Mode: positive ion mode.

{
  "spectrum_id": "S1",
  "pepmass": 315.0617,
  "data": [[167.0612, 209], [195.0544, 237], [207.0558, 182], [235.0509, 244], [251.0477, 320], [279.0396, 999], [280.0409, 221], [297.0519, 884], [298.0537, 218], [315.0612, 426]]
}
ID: Best ion formula, uncertain: C15H11N2O6+. A better scan would help confirm this. tR 0.8 min.

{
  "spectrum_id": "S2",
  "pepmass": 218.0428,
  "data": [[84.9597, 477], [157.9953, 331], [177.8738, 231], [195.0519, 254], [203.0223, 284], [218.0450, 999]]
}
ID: Ion formula C9H9NNaO4+; adduct and structure open. This ion alone may not settle the call. tR 0.8 min.

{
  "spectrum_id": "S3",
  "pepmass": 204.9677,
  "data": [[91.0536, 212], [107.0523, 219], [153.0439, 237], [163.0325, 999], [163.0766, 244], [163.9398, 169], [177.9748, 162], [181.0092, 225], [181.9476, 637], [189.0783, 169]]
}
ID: No formula scored well. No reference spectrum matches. tR 1.2 min.

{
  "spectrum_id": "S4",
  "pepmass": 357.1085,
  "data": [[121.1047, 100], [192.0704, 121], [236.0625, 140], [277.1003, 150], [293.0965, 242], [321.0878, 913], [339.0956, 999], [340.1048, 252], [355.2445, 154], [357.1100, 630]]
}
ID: Losses from the precursor: 2 H2O to 321.0878. No formula scored well. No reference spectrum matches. tR 1.3 min.

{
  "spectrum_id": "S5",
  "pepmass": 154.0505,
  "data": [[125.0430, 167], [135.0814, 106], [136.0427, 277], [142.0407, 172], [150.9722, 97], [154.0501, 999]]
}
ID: Best ion formula, uncertain: C7H8NO3+. tR 1.4 min.

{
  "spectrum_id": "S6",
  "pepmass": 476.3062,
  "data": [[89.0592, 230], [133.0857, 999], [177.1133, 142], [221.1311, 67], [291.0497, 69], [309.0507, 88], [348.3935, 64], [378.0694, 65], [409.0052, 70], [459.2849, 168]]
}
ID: Likely decaethylene glycol, OCCOCCOCCOCCOCCOCCOCCOCCOCCOCCO (C20H42O11, [M+NH4]+). Class: Organooxygen compounds. Estimated probability 0.83. tR 1.6 min.
Structure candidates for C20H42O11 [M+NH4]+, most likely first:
- decaethylene glycol, OCCOCCOCCOCCOCCOCCOCCOCCOCCOCCO (0.83)
- something else (0.17)
Peak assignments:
- 89.0592 C4H9O2+ (piece *CCOCCO)
- 133.0857 C6H13O3+ (piece *CCOCCOCCO)
- 221.1311 C17H17+

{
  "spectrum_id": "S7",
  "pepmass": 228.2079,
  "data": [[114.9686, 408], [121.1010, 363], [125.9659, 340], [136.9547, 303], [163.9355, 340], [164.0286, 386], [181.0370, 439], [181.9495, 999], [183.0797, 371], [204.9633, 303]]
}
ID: Best ion formula, uncertain: C12H26N3O+. This spectrum alone may not be enough to confirm it. Some main peaks are unassigned, so the spectrum may be mixed. tR 1.8 min.

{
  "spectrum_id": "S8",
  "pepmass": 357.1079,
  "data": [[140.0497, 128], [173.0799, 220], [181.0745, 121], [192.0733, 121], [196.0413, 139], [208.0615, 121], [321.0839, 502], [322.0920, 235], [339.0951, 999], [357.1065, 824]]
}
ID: Best ion formula, uncertain: C18H17N2O6+. A better scan would help confirm this. tR 1.9 min.

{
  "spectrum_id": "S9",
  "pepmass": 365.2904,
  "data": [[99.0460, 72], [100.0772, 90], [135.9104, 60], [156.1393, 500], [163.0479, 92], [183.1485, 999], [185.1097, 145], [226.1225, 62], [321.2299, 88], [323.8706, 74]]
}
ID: Best ion formula, uncertain: C20H37N4O2+. A better scan would help confirm this. Estimated probability 0.58. tR 1.9 min.
Peak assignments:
- 183.1485 C10H19N2O+

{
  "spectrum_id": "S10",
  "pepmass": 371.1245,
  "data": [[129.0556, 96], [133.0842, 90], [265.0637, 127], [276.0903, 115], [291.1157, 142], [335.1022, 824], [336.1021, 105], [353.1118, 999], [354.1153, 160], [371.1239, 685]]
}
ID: Losses from the precursor: H2O to 353.1118, 2 H2O to 335.1022. No formula scored well. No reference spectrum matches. tR 2.3 min.

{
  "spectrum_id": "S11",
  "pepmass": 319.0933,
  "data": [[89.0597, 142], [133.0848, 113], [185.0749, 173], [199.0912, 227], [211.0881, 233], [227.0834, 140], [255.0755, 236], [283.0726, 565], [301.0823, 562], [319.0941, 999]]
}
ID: Losses from the precursor: H2O to 301.0823, 2 H2O to 283.0726, CH2O2 + H2O to 255.0755. By mass alone: 89.0597 C4H9O2+. No formula scored well. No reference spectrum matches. tR 2.5 min.

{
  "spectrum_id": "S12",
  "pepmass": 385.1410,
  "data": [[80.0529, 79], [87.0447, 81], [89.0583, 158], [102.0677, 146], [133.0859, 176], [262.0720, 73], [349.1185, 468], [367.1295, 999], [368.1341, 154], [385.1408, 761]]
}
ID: Losses from the precursor: H2O to 367.1295, 2 H2O to 349.1185. By mass alone: 133.0859 C6H13O3+, 87.0447 C4H7O2+. No formula scored well. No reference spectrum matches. tR 2.6 min.

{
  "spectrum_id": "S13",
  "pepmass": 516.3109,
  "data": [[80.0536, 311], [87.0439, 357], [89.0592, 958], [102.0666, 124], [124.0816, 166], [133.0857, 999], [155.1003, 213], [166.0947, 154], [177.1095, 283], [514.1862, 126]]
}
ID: By mass alone: 133.0857 C6H13O3+, 89.0592 C4H9O2+, 87.0439 C4H7O2+. No formula scored well. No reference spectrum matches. tR 2.7 min.

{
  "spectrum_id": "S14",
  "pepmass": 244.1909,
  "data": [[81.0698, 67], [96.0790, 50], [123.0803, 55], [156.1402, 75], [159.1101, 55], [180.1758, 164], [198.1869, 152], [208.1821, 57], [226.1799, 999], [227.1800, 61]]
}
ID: Likely formula C13H25NO3 ([M+H]+, ion C13H26NO3+). Estimated probability 0.79. tR 3.0 min.
Structure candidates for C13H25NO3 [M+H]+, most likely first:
- N-Undecanoylglycine, CCCCCCCCCCC(=O)NCC(=O)O (0.14)
- something else (0.86)
Peak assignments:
- 81.0698 C6H9+
- 123.0803 C8H11O+
- 226.1799 C13H24NO2+ (H2O lost)

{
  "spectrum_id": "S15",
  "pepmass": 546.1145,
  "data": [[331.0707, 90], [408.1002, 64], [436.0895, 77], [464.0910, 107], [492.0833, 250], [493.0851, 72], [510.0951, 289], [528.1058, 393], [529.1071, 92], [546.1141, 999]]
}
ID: Likely formula C27H19N3O10 ([M+H]+, ion C27H20N3O10+). tR 3.5 min.

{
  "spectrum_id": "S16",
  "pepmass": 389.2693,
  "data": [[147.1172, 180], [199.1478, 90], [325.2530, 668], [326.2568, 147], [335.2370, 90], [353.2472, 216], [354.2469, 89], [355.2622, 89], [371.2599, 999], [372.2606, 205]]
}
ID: Ion formula C24H37O4+; adduct and structure open. tR 3.6 min.

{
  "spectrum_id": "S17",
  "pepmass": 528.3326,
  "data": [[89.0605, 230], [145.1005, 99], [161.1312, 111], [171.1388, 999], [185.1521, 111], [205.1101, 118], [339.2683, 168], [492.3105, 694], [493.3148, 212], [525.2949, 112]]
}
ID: Best ion formula, uncertain: C31H46NO6+. tR 3.6 min.

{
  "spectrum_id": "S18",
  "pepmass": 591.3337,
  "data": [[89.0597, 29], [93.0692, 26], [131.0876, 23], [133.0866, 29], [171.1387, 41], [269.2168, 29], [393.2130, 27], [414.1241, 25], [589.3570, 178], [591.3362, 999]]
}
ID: By mass alone: 93.0692 C7H9+, 89.0597 C4H9O2+. No formula scored well. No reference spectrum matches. tR 3.6 min.

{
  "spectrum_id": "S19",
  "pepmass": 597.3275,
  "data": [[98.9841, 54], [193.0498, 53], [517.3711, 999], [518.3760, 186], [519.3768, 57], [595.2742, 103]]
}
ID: [M+Na]+ of C26H54O11S; a weak lead is CCCCCCCCCCCCOCCOCCOCCOCCOCCOCCOCCOS(=O)(=O)O or something close to it. This ion alone may not settle the call. Estimated probability 0.58. tR 3.7 min.
Peak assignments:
- 193.0498 C10H9O4+
- 517.3711 C26H54NaO8+ (SO3 lost)

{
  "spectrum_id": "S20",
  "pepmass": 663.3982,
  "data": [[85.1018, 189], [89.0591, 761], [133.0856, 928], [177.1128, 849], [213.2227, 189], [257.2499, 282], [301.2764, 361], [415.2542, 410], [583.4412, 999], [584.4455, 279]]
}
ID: Likely formula C30H62O13S ([M+H]+, ion C30H63O13S+). Class: Organic sulfuric acids and derivatives. Estimated probability 0.83. tR 3.7 min.
Structure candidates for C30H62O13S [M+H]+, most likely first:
- CCCCCCCCCCCCOCCOCCOCCOCCOCCOCCOCCOCCOCCOS(=O)(=O)O (0.44)
- something else (0.56)
Peak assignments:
- 85.1018 C6H13+
- 89.0591 C4H9O2+
- 133.0856 C6H13O3+
- 177.1128 C8H17O4+
- 415.2542 C18H39O10+
- 583.4412 C30H63O10+ (SO3 lost)

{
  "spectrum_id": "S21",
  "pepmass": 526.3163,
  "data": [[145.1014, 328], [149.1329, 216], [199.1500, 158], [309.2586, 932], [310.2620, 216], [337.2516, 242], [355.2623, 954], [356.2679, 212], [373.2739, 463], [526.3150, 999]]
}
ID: By mass alone: 149.1329 C11H17+, 145.1014 C11H13+. Candidate ion formulas, none certain: C26H49NNaO6S+ (84% of fragment height). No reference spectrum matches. tR 3.8 min.

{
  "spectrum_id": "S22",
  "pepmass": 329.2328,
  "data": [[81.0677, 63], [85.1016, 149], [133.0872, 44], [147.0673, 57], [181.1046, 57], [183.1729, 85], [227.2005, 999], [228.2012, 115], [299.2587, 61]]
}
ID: Best ion formula, uncertain: C18H33O5+. Estimated probability 0.83. tR 4.7 min.
Peak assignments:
- 85.1016 C6H13+
- 227.2005 C14H27O2+

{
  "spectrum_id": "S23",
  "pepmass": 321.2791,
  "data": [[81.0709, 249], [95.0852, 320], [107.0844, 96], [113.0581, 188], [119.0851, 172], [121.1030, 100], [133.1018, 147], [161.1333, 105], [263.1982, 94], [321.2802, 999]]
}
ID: Ion formula C21H37O2+; adduct and structure open. tR 5.4 min.

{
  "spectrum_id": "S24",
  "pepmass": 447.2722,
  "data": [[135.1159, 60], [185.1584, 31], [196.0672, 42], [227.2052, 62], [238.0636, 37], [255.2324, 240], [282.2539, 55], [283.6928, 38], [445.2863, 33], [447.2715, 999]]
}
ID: Best ion formula, uncertain: C24H40NaO6+. This ion alone may not settle the call. tR 5.5 min.

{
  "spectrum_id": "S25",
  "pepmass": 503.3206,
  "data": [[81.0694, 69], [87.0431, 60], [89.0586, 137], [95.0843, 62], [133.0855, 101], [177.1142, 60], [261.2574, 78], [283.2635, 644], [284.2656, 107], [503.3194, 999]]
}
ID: By mass alone: 87.0431 C4H7O2+, 81.0694 C6H9+. No formula scored well. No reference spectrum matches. tR 5.5 min.

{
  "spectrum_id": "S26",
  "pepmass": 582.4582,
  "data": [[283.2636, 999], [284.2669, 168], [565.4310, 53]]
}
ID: Likely CCCCCCCCCCCCCCCC(=O)OCCOCCOCCOCCOCCOCCOCCO or a close isomer (C30H60O9, [M+NH4]+). Class: Fatty Acyls. Estimated probability 0.75. tR 5.9 min.
Structure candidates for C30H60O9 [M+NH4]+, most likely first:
- CCCCCCCCCCCCCCCC(=O)OCCOCCOCCOCCOCCOCCOCCO (0.75)
- something else (0.25)
Peak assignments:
- 283.2636 C18H35O2+
- 565.4310 C30H61O9+ (NH3 lost)

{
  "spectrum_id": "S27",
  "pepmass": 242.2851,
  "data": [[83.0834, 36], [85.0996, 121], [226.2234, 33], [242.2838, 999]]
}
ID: Ion formula C16H36N+; adduct and structure open. tR 6.1 min.

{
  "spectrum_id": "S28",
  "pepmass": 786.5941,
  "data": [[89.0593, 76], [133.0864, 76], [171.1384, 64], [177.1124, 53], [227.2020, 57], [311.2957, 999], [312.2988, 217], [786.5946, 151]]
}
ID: Ion formula C40H84NO13+; adduct and structure open. tR 6.3 min.

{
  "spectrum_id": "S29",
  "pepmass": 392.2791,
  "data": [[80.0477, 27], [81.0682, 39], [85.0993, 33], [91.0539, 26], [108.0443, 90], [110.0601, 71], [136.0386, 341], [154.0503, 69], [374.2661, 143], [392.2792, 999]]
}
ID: By mass alone: 154.0503 C7H8NO3+, 110.0601 C6H8NO+, 108.0443 C6H6NO+, 91.0539 C7H7+. No formula scored well. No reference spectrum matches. tR 6.4 min.

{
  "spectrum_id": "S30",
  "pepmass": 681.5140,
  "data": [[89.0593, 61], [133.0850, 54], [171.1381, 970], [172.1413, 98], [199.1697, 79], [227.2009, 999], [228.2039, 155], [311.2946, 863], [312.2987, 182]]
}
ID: [M+H]+ of C36H72O11; a weak lead is CCCCCCCCCCCCCCCCCC(=O)OCCOCCOCCOCCOCCOCCOCCOCCOCCO or something close to it. Class: Fatty Acyls. Estimated probability 0.52. tR 6.5 min.
Structure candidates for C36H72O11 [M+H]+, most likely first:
- CCCCCCCCCCCCCCCCCC(=O)OCCOCCOCCOCCOCCOCCOCCOCCOCCO (0.33)
- something else (0.67)
Peak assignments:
- 89.0593 C4H9O2+
- 133.0850 C6H13O3+
- 171.1381 C10H19O2+
- 199.1697 C12H23O2+
- 227.2009 C14H27O2+
- 311.2946 C20H39O2+

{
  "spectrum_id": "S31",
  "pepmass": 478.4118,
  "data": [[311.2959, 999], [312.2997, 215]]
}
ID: Ion formula C26H56NO6+; adduct and structure open. Some main peaks are unassigned, so the spectrum may be mixed. tR 6.8 min.

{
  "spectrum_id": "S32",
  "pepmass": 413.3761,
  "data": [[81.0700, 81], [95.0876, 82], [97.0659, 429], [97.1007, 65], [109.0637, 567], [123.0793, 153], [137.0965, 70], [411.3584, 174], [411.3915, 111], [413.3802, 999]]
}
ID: By mass alone: 137.0965 C9H13O+, 97.1007 C7H13+, 81.0700 C6H9+. No formula scored well. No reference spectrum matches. tR 9.2 min.

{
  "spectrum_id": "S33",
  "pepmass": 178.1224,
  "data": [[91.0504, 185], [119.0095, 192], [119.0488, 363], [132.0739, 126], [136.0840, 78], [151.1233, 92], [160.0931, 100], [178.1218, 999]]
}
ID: Ion formula C11H16NO+; adduct and structure open. tR 10.1 min.

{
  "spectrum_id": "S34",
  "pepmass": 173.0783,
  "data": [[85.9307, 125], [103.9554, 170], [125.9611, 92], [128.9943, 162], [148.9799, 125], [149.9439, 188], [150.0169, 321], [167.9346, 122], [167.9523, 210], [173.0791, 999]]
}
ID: Reads as inorganic or metal-containing ion. A better scan would help confirm this. Estimated probability 0.78. tR 11.1 min.

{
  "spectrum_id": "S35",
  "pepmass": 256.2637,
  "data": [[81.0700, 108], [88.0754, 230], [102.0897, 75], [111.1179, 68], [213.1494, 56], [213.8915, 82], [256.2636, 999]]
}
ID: [M+H]+ of C16H33NO; a weak lead is Palmitamide, CCCCCCCCCCCCCCCC(N)=O or something close to it. Estimated probability 0.53. tR 12.0 min.
Structure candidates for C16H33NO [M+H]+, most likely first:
- Palmitamide, CCCCCCCCCCCCCCCC(N)=O (0.53)
- something else (0.47)
Peak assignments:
- 81.0700 C6H9+
- 88.0754 C4H10NO+
- 256.2636 C16H34NO+ (precursor)

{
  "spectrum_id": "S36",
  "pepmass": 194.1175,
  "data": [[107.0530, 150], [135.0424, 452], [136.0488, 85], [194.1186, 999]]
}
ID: Best ion formula, uncertain: C11H16NO2+. A better scan would help confirm this. tR 12.3 min.

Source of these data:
Sample origin: Homo sapiens
MS platform: maXis
Sample metadata: method: maXis QTOF LC-MS
Dataset: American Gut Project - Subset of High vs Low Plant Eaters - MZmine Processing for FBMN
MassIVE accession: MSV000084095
